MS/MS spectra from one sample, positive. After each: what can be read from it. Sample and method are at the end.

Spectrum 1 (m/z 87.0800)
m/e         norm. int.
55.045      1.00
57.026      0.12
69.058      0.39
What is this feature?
Best ion formula, uncertain: C5H11O+. This scan alone may not settle the call. Some main peaks are unassigned, so the spectrum may be mixed. RT 13.9 min.

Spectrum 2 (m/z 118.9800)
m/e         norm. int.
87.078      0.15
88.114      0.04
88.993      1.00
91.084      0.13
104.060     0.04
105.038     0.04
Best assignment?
Reads as inorganic or metal-containing ion. This scan alone may not settle the call. RT 13.9 min.

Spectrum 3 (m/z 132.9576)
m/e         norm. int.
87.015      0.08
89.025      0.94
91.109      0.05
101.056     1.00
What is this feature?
Reads as inorganic or metal-containing ion. This scan alone may not settle the call. RT 13.9 min.

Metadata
Sample origin: Homo sapiens
Instrument: LTQ Orbitrap Velos (Thermo Scientific)
Study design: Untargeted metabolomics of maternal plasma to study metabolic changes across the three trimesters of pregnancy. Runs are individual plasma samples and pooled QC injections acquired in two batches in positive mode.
Material: maternal plasma
Data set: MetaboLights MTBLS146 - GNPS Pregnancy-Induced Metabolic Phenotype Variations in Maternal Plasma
